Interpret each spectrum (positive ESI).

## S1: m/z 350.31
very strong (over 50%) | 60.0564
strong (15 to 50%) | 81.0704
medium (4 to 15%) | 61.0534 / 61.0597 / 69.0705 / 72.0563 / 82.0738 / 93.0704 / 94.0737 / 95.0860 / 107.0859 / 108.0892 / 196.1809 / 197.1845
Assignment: Low-mass fragments fit 107.0859 C8H11+, 95.0860 C7H11+, 93.0704 C7H9+, 81.0704 C6H9+, 69.0705 C5H9+. Observed at 4.3 min.

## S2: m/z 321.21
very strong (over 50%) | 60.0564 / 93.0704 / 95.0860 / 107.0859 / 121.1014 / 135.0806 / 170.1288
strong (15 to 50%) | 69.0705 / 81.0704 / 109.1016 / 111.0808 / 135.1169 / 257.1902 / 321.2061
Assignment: Low-mass fragments fit 111.0808 C7H11O+, 109.1016 C8H13+, 107.0859 C8H11+, 95.0860 C7H11+, 93.0704 C7H9+, 81.0704 C6H9+, 69.0705 C5H9+. Observed at 4.3 min.

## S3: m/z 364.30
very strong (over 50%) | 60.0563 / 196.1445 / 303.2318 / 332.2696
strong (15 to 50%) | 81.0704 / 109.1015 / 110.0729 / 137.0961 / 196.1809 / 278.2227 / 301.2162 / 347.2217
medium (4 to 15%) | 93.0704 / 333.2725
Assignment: Low-mass fragments fit 137.0961 C9H13O+, 109.1015 C8H13+, 93.0704 C7H9+, 81.0704 C6H9+. Observed at 4.3 min.

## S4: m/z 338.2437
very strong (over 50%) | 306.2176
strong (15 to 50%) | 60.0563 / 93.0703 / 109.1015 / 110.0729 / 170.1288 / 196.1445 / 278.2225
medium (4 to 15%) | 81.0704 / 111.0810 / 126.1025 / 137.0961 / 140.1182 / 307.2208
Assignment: Low-mass fragments fit 170.1288 C8H16N3O+, 140.1182 C7H14N3+, 137.0961 C9H13O+, 126.1025 C6H12N3+, 111.0810 C7H11O+, 109.1015 C8H13+, 93.0703 C7H9+, 81.0704 C6H9+. Observed at 4.4 min.

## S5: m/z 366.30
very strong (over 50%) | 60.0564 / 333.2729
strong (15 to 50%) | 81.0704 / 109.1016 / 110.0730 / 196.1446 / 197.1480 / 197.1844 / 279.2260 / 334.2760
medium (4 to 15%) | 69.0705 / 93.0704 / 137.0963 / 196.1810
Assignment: Low-mass fragments fit 137.0963 C9H13O+, 109.1016 C8H13+, 93.0704 C7H9+, 81.0704 C6H9+, 69.0705 C5H9+. Observed at 4.4 min.

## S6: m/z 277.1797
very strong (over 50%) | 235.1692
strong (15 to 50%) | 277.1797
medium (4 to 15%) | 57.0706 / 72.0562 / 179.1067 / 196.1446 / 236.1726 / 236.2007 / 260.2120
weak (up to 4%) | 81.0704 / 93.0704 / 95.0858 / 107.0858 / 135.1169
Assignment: Low-mass fragments fit 57.0706 C4H9+. Observed at 4.4 min.

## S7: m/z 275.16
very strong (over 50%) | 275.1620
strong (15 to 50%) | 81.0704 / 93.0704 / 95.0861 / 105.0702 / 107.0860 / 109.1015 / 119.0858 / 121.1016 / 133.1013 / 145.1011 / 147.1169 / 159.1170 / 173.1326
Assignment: Low-mass fragments fit 147.1169 C11H15+, 133.1013 C10H13+, 109.1015 C8H13+, 107.0860 C8H11+, 95.0861 C7H11+, 93.0704 C7H9+, 81.0704 C6H9+. Observed at 4.4 min.

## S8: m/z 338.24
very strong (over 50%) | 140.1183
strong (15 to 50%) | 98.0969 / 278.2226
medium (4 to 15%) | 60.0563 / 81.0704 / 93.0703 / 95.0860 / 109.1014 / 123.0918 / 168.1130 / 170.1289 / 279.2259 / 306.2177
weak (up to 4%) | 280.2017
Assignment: Low-mass fragments fit 140.1183 C7H14N3+, 98.0969 C6H12N+, 93.0703 C7H9+, 81.0704 C6H9+. Observed at 4.4 min.

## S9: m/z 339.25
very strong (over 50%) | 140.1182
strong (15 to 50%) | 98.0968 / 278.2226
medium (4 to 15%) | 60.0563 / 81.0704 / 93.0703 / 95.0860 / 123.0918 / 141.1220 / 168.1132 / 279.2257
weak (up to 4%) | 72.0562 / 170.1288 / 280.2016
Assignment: Low-mass fragments fit 140.1182 C7H14N3+, 98.0968 C6H12N+, 93.0703 C7H9+, 81.0704 C6H9+. Observed at 4.4 min.

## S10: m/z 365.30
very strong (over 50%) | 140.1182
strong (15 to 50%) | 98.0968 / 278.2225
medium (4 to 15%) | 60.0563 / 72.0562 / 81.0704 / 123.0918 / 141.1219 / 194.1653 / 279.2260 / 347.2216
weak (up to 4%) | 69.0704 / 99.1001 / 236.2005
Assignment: Low-mass fragments fit 140.1182 C7H14N3+, 123.0918 C7H11N2+, 98.0968 C6H12N+, 81.0704 C6H9+. Observed at 4.5 min.

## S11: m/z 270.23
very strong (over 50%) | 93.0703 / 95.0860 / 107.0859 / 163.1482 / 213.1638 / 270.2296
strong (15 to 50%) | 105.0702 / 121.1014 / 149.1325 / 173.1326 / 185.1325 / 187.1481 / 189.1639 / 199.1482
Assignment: Unassigned. Observed at 4.5 min.

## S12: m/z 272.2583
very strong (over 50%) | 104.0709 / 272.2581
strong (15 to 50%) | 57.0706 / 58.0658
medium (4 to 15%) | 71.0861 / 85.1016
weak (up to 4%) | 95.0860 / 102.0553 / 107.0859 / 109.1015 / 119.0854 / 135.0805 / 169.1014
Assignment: Low-mass fragments fit 104.0709 C4H10NO2+, 85.1016 C6H13+, 71.0861 C5H11+, 58.0658 C3H8N+, 57.0706 C4H9+. Observed at 4.5 min.

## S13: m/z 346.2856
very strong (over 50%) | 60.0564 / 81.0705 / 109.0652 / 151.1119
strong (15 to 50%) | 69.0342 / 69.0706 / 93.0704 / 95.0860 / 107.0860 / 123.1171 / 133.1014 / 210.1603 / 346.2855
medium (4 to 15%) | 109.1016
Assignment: Low-mass fragments fit 151.1119 C10H15O+, 133.1014 C10H13+, 123.1171 C9H15+, 109.1016 C8H13+, 109.0652 C7H9O+, 107.0860 C8H11+, 95.0860 C7H11+, 93.0704 C7H9+, 81.0705 C6H9+, 69.0706 C5H9+, 69.0342 C4H5O+. Observed at 4.5 min.

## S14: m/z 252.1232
very strong (over 50%) | 182.0813 / 210.0762
strong (15 to 50%) | 140.0343
medium (4 to 15%) | 168.0293 / 183.0850 / 211.0797 / 221.1172
Assignment: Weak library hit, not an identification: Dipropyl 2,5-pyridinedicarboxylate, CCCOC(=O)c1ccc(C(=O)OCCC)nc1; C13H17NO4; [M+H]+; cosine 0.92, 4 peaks. Low-mass fragments fit 140.0343 C6H6NO3+. Observed at 4.5 min.

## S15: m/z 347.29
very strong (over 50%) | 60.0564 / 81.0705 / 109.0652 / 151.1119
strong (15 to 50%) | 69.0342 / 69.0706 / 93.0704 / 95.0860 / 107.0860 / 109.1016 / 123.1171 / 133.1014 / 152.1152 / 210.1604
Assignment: Low-mass fragments fit 133.1014 C10H13+, 123.1171 C9H15+, 109.1016 C8H13+, 109.0652 C7H9O+, 107.0860 C8H11+, 95.0860 C7H11+, 93.0704 C7H9+, 81.0705 C6H9+, 69.0706 C5H9+, 69.0342 C4H5O+. Observed at 4.6 min.

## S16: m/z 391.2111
very strong (over 50%) | 81.0704 / 149.0234
strong (15 to 50%) | 191.1067 / 263.1276
medium (4 to 15%) | 57.0706 / 71.0497 / 71.0861 / 79.0548 / 233.1171 / 250.1194 / 271.1680 / 291.0870 / 303.1229 / 331.1180
Assignment: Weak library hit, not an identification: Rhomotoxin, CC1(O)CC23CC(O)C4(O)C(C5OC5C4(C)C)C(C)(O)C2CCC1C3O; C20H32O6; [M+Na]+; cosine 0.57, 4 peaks. Low-mass fragments fit 81.0704 C6H9+, 79.0548 C6H7+, 71.0861 C5H11+, 71.0497 C4H7O+, 57.0706 C4H9+. Observed at 4.6 min.

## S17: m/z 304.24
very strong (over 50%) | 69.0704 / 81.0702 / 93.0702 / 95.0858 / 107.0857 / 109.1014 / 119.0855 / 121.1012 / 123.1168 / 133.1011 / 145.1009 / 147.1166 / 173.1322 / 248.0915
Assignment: Low-mass fragments fit 147.1166 C11H15+, 145.1009 C11H13+, 133.1011 C10H13+, 123.1168 C9H15+, 119.0855 C9H11+, 109.1014 C8H13+, 107.0857 C8H11+, 95.0858 C7H11+, 93.0702 C7H9+, 81.0702 C6H9+, 69.0704 C5H9+. Observed at 4.6 min.

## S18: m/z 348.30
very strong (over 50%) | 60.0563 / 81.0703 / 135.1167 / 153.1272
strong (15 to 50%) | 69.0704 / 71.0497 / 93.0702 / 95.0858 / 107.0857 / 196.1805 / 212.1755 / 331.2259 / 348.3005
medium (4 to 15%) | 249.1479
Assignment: Low-mass fragments fit 107.0857 C8H11+, 95.0858 C7H11+, 93.0702 C7H9+, 81.0703 C6H9+, 71.0497 C4H7O+, 69.0704 C5H9+. Observed at 4.6 min.

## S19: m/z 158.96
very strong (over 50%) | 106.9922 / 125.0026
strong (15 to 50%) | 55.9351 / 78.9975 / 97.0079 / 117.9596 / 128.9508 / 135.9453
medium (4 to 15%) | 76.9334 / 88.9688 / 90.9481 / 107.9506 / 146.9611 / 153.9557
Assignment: Probably not a sample metabolite as such: calcium adduct ion, CaC4H2NO2Na+. Estimated probability 0.69. Observed at 4.6 min.

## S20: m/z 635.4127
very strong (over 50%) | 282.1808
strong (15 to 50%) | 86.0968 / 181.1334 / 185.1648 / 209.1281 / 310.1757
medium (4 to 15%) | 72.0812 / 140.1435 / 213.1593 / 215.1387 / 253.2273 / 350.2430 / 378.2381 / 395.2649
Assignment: Low-mass fragments fit 140.1435 C9H18N+, 86.0968 C5H12N+, 72.0812 C4H10N+. Commonly read as 86.0968 (leucine or isoleucine immonium), though other structures fit. Observed at 4.6 min.

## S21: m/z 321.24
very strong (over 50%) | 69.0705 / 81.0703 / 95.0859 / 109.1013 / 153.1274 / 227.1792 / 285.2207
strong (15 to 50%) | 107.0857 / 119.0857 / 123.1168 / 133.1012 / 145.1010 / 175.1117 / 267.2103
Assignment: Low-mass fragments fit 153.1274 C10H17O+, 123.1168 C9H15+, 119.0857 C9H11+, 109.1013 C8H13+, 107.0857 C8H11+, 95.0859 C7H11+, 81.0703 C6H9+, 69.0705 C5H9+. Observed at 4.6 min.

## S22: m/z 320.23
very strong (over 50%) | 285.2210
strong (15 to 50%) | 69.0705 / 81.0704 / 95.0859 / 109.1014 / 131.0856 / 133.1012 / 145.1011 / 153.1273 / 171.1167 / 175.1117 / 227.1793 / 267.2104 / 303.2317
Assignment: Low-mass fragments fit 109.1014 C8H13+, 95.0859 C7H11+, 81.0704 C6H9+, 69.0705 C5H9+. Observed at 4.6 min.

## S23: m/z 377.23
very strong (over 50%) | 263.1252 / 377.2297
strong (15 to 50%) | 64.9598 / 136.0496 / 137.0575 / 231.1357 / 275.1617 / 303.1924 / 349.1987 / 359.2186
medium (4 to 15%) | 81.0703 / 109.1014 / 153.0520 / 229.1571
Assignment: Low-mass fragments fit 109.1014 C8H13+, 81.0703 C6H9+. Observed at 4.6 min.

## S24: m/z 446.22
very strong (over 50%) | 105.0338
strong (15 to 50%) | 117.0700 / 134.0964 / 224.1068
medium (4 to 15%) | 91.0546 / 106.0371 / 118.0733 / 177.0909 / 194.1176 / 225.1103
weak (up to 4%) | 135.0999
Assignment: Low-mass fragments fit 134.0964 C9H12N+, 117.0700 C9H9+, 91.0546 C7H7+. Observed at 4.7 min.

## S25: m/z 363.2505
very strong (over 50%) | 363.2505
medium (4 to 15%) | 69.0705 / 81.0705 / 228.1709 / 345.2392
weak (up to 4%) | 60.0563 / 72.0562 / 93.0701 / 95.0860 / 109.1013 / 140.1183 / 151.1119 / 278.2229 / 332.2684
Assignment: Low-mass fragments fit 151.1119 C10H15O+, 140.1183 C7H14N3+, 109.1013 C8H13+, 95.0860 C7H11+, 93.0701 C7H9+, 81.0705 C6H9+, 69.0705 C5H9+. Observed at 4.7 min.

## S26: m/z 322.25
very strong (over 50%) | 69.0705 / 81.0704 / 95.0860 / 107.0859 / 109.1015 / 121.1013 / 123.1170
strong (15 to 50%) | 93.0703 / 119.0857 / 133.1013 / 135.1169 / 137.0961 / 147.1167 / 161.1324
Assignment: Low-mass fragments fit 161.1324 C12H17+, 147.1167 C11H15+, 137.0961 C9H13O+, 133.1013 C10H13+, 123.1170 C9H15+, 119.0857 C9H11+, 109.1015 C8H13+, 107.0859 C8H11+, 95.0860 C7H11+, 93.0703 C7H9+, 81.0704 C6H9+, 69.0705 C5H9+. Observed at 4.7 min.

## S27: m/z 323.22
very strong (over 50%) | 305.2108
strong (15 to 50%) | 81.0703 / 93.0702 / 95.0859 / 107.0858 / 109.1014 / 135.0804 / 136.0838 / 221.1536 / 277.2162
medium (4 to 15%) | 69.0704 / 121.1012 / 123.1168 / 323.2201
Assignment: Low-mass fragments fit 123.1168 C9H15+, 109.1014 C8H13+, 107.0858 C8H11+, 95.0859 C7H11+, 93.0702 C7H9+, 81.0703 C6H9+, 69.0704 C5H9+. Observed at 4.7 min.

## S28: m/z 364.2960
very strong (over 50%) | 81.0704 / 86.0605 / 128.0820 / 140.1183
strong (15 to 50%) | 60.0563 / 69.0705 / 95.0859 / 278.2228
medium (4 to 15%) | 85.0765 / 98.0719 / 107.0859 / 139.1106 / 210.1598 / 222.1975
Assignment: Low-mass fragments fit 140.1183 C7H14N3+, 128.0820 C5H10N3O+, 107.0859 C8H11+, 95.0859 C7H11+, 86.0605 C4H8NO+, 85.0765 C4H9N2+, 81.0704 C6H9+, 69.0705 C5H9+. Observed at 4.8 min.

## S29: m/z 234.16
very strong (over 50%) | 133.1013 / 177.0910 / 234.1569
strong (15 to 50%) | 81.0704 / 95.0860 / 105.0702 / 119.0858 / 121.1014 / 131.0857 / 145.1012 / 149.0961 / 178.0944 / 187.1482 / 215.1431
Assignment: Low-mass fragments fit 149.0961 C10H13O+, 145.1012 C11H13+, 133.1013 C10H13+, 131.0857 C10H11+, 119.0858 C9H11+, 105.0702 C8H9+, 95.0860 C7H11+, 81.0704 C6H9+. Observed at 4.8 min.

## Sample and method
Source: Euphorbiaceae
Mass spectrometer: Q-Exactive Plus
Preparation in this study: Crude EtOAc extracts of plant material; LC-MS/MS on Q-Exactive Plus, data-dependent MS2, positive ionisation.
Method: Q-Exactive Plus, ddMS2, positive mode
Extract: ethyl acetate
Material: plant crude extract
Setting: New Caledonia
Study: New Caledonian Euphorbiaceae part2
MassIVE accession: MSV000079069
